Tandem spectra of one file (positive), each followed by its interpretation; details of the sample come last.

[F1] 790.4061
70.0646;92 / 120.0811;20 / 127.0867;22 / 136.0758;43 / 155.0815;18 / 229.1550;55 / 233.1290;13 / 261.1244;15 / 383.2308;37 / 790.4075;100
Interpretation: Small ions: 155.0815 C7H11N2O2+, 136.0758 C8H10NO+, 127.0867 C6H11N2O+, 120.0811 C8H10N+, 70.0646 C4H8N+. Commonly read as 136.0758 (tyrosine immonium), 120.0811 (phenylalanine immonium), 70.0646 (proline immonium), though other structures fit. Formula: undetermined. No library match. Retention time: 9.7 min.

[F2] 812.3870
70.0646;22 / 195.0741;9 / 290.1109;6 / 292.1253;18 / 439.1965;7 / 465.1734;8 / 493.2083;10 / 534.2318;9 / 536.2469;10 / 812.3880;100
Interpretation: Small ions: 70.0646 C4H8N+. Commonly read as 70.0646 (proline immonium), though other structures fit. Formula: undetermined. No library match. Retention time: 9.7 min.

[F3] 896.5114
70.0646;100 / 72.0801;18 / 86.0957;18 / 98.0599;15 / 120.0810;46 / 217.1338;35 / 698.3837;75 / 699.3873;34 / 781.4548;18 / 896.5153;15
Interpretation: Small ions: 120.0810 C8H10N+, 98.0599 C5H8NO+, 72.0801 C4H10N+, 70.0646 C4H8N+. Commonly read as 120.0810 (phenylalanine immonium), 70.0646 (proline immonium), though other structures fit. Formula: undetermined. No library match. Retention time: 9.7 min.

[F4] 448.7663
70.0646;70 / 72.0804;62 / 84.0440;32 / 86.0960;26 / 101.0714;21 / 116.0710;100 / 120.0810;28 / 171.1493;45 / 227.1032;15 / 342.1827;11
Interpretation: Small ions: 171.1493 C9H19N2O+, 120.0810 C8H10N+, 116.0710 C5H10NO2+, 101.0714 C4H9N2O+, 86.0960 C5H12N+, 84.0440 C4H6NO+, 72.0804 C4H10N+, 70.0646 C4H8N+. Commonly read as 120.0810 (phenylalanine immonium), 86.0960 (leucine or isoleucine immonium), 84.0440 (glutamate or glutamine fragment), though other structures fit. Formula: undetermined. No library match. Retention time: 9.8 min.

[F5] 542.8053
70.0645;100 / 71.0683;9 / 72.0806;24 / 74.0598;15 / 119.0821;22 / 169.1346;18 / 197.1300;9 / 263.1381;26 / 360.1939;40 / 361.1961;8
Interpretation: Small ions: 119.0821 C4H11N2O2+, 74.0598 C3H8NO+, 72.0806 C4H10N+, 70.0645 C4H8N+. Commonly read as 70.0645 (proline immonium), though other structures fit. Formula: undetermined. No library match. Retention time: 9.8 min.

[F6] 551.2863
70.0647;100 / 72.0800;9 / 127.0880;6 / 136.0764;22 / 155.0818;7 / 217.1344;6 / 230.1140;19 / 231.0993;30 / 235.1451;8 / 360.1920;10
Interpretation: Small ions: 155.0818 C7H11N2O2+, 136.0764 C8H10NO+, 70.0647 C4H8N+. Commonly read as 136.0764 (tyrosine immonium), 70.0647 (proline immonium), though other structures fit. Formula: undetermined. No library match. Retention time: 9.8 min.

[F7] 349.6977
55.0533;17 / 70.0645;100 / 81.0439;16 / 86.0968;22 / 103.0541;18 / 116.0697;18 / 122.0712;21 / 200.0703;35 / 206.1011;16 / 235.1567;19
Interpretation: Small ions: 122.0712 C6H8N3+, 103.0541 C8H7+, 86.0968 C5H12N+, 70.0645 C4H8N+. Commonly read as 86.0968 (leucine or isoleucine immonium), 70.0645 (proline immonium), though other structures fit. Formula: undetermined. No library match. Retention time: 9.8 min.

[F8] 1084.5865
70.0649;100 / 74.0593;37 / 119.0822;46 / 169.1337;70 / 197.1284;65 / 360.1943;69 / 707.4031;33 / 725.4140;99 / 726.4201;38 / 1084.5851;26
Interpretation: Small ions: 169.1337 C9H17N2O+, 70.0649 C4H8N+. Commonly read as 70.0649 (proline immonium), though other structures fit. Formula: undetermined. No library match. Retention time: 9.8 min.

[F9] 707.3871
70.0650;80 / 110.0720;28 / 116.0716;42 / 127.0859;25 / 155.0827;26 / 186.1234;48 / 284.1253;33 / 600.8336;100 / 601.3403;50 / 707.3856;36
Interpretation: Small ions: 70.0650 C4H8N+. Commonly read as 70.0650 (proline immonium), though other structures fit. Formula: undetermined. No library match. Retention time: 9.8 min.

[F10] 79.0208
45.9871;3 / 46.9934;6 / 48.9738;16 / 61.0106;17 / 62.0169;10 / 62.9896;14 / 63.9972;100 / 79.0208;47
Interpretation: Likely Dimethyl sulfoxide, C[S+](C)[O-] (C2H6OS, [M+H]+). Retention time: 9.8 min.
Ranked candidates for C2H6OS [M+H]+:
  Dimethyl sulfoxide, C[S+](C)[O-], p=78%
  none of these, p=22%
Peaks:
  48.9738: HOS+ (loss of C2H6)
  61.0106: C2H5S+ (loss of H2O)
  62.9896: CH3OS+ (loss of CH4)
  79.0208: C2H7OS+ precursor

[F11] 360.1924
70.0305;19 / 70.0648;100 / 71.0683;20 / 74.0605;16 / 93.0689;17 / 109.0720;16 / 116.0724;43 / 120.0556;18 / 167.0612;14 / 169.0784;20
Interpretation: C19H26N3O4+; most likely C19H25N3O4 as [M+H]+. No structure assigned. A better scan would help confirm this. Retention time: 9.8 min.
Ranked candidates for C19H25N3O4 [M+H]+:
  Phe-Pro-Pro, NC(Cc1ccccc1)C(=O)N1CCCC1C(=O)N1CCCC1C(=O)O, p=21%
  Pro-Phe-Pro, O=C(NC(Cc1ccccc1)C(=O)N1CCCC1C(=O)O)C1CCCN1, p=21%
  Pro-Pro-Phe, O=C(O)C(Cc1ccccc1)NC(=O)C1CCCN1C(=O)C1CCCN1, p=3%
  none of these, p=55%
Peaks:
  70.0648: C4H8N+
  74.0605: C3H8NO+
  120.0556: C6H6N3+
  167.0612: C11H7N2+

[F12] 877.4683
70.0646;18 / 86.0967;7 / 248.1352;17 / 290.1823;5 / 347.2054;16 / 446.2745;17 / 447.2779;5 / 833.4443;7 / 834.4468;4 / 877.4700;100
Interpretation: Small ions: 86.0967 C5H12N+, 70.0646 C4H8N+. Commonly read as 86.0967 (leucine or isoleucine immonium), 70.0646 (proline immonium), though other structures fit. Formula: undetermined. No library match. Retention time: 9.8 min.

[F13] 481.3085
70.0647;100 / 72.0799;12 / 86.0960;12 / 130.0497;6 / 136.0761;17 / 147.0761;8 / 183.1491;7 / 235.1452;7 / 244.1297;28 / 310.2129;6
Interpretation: Small ions: 147.0761 C5H11N2O3+, 136.0761 C8H10NO+, 130.0497 C5H8NO3+, 86.0960 C5H12N+, 70.0647 C4H8N+. Commonly read as 136.0761 (tyrosine immonium), 70.0647 (proline immonium), though other structures fit. Formula: undetermined. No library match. Retention time: 9.8 min.

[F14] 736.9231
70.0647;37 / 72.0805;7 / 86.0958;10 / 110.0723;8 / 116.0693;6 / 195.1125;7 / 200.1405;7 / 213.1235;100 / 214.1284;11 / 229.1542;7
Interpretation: Small ions: 86.0958 C5H12N+, 72.0805 C4H10N+, 70.0647 C4H8N+. Commonly read as 70.0647 (proline immonium), though other structures fit. Formula: undetermined. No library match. Retention time: 9.9 min.

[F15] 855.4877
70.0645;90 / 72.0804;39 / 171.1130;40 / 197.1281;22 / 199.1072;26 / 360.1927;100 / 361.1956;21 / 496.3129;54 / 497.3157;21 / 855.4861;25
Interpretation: Small ions: 171.1130 C8H15N2O2+, 72.0804 C4H10N+, 70.0645 C4H8N+. Commonly read as 70.0645 (proline immonium), though other structures fit. Formula: undetermined. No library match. Retention time: 9.9 min.

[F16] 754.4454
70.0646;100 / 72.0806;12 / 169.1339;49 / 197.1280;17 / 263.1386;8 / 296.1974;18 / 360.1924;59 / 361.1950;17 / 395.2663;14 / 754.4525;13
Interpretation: Small ions: 169.1339 C9H17N2O+, 72.0806 C4H10N+, 70.0646 C4H8N+. Commonly read as 70.0646 (proline immonium), though other structures fit. Formula: undetermined. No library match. Retention time: 9.9 min.

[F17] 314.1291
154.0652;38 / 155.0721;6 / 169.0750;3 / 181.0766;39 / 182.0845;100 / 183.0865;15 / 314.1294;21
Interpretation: [M+H]+ of C20H15N3O; best candidate, uncertain: 3-(9H-pyrido[3,4-b]indol-1-ylmethyl)-1,3-dihydroindol-2-one, O=C1Nc2ccccc2C1Cc1nccc2c1[nH]c1ccccc12. Retention time: 9.9 min.
Ranked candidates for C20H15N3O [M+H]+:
  3-(9H-pyrido[3,4-b]indol-1-ylmethyl)-1,3-dihydroindol-2-one, O=C1Nc2ccccc2C1Cc1nccc2c1[nH]c1ccccc12, p=65%
  none of these, p=35%
Peaks:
  154.0652: C11H8N+
  181.0766: C12H9N2+
  182.0845: C12H10N2+•
  314.1294: C20H16N3O+ precursor

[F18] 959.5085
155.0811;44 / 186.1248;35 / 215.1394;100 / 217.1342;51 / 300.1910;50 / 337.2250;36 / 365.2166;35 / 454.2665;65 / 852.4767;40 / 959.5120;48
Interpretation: Formula: undetermined. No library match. Retention time: 9.9 min.

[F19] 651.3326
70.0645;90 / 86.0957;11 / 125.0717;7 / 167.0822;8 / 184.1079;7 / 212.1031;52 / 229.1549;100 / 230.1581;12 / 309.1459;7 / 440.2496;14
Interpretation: Small ions: 125.0717 C6H9N2O+, 70.0645 C4H8N+. Commonly read as 70.0645 (proline immonium), though other structures fit. Formula: undetermined. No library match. Retention time: 9.9 min.

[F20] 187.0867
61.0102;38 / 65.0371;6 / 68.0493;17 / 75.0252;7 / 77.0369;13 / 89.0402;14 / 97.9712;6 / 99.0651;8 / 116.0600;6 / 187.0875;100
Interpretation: Best ion formula, uncertain: C11H11N2O+. Retention time: 9.9 min.

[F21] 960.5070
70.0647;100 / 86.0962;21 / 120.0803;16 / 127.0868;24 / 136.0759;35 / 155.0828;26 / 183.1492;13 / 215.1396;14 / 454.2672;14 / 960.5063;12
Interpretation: Small ions: 136.0759 C8H10NO+, 127.0868 C6H11N2O+, 120.0803 C8H10N+, 86.0962 C5H12N+, 70.0647 C4H8N+. Commonly read as 136.0759 (tyrosine immonium), 120.0803 (phenylalanine immonium), 86.0962 (leucine or isoleucine immonium), though other structures fit. Formula: undetermined. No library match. Retention time: 9.9 min.

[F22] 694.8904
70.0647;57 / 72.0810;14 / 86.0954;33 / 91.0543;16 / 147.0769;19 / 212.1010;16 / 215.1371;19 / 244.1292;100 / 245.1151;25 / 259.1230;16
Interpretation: Small ions: 147.0769 C5H11N2O3+, 91.0543 C7H7+, 72.0810 C4H10N+, 70.0647 C4H8N+. Commonly read as 91.0543 (benzyl or tropylium), 70.0647 (proline immonium), though other structures fit. Formula: undetermined. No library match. Retention time: 9.9 min.

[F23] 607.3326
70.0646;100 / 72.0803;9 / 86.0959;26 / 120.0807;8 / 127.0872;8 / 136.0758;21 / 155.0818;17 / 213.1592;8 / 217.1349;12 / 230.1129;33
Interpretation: Small ions: 155.0818 C7H11N2O2+, 136.0758 C8H10NO+, 127.0872 C6H11N2O+, 120.0807 C8H10N+, 86.0959 C5H12N+, 72.0803 C4H10N+, 70.0646 C4H8N+. Commonly read as 136.0758 (tyrosine immonium), 86.0959 (leucine or isoleucine immonium), 70.0646 (proline immonium), though other structures fit. Formula: undetermined. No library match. Retention time: 9.9 min.

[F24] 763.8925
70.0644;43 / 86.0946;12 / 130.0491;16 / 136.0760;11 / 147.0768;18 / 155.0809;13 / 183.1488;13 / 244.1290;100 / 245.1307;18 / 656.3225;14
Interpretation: Small ions: 147.0768 C5H11N2O3+, 136.0760 C8H10NO+. Formula: undetermined. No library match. Retention time: 9.9 min.

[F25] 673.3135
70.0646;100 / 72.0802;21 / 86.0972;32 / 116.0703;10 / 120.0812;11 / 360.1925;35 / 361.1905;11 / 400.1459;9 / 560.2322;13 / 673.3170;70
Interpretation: Small ions: 120.0812 C8H10N+, 116.0703 C5H10NO2+, 86.0972 C5H12N+, 72.0802 C4H10N+, 70.0646 C4H8N+. Commonly read as 86.0972 (leucine or isoleucine immonium), 70.0646 (proline immonium), though other structures fit. Formula: undetermined. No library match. Retention time: 9.9 min.

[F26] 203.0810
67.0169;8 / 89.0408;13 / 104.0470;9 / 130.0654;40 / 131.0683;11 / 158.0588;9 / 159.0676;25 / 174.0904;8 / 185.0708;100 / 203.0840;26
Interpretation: C11H11N2O2+; most likely C11H10N2O2 as [M+H]+. No structure assigned. Retention time: 9.9 min.
Ranked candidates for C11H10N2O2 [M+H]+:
  Vasicinone, O=c1c2ccccc2nc2n1CCC2O, p=25%
  none of these, p=75%
Peaks:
  130.0654: C9H8N+ (loss of C2H3NO2)
  159.0676: C10H9NO+•
  185.0708: C11H9N2O+ (loss of H2O)
  203.0840: C11H11N2O2+ precursor

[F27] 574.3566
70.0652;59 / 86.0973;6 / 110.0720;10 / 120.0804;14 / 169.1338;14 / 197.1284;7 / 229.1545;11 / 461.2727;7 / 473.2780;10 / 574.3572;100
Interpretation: C28H49N5NaO6+; most likely C28H49N5O6 as [M+Na]+. No structure assigned. This ion alone may not settle the call. Retention time: 9.9 min.
Peaks:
  70.0652: C4H8N+
  86.0973: C5H12N+
  110.0720: C5H8N3+
  120.0804: C8H10N+
  169.1338: C9H17N2O+
  197.1284: C10H17N2O2+
  229.1545: C11H21N2O3+
  461.2727: C22H38N4NaO5+
  473.2780: C25H37N4O5+
  574.3572: C28H49N5NaO6+ precursor

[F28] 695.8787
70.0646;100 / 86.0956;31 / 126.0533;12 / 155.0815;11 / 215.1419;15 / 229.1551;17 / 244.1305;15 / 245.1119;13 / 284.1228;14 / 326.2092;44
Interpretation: Small ions: 155.0815 C7H11N2O2+, 70.0646 C4H8N+. Commonly read as 70.0646 (proline immonium), though other structures fit. Formula: undetermined. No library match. Retention time: 10.0 min.

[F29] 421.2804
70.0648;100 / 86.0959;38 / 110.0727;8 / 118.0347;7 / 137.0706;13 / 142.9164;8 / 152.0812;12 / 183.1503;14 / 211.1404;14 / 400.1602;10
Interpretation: Small ions: 86.0959 C5H12N+, 70.0648 C4H8N+. Commonly read as 86.0959 (leucine or isoleucine immonium), 70.0648 (proline immonium), though other structures fit. Formula: undetermined. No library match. Retention time: 10.0 min.

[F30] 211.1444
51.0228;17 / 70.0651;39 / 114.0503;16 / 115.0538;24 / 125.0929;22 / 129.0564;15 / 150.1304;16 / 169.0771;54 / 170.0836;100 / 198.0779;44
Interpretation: Best ion formula, uncertain: C11H19N2O2+. Some main peaks are unassigned, so the spectrum may be mixed. Retention time: 10.0 min.

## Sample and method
Sample origin: Pseudomonas aeruginosa
MS platform: timsTOF Pro
Run details: extract: methanol; time: grown to OD600 about 2; medium: LB medium; material: bacterial cell pellet; strain: isolate CH2690; method: reversed-phase C18 LC-MS, ESI positive, timsTOF Pro
Project: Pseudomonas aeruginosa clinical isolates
Tags: Pseudomonas aeruginosa
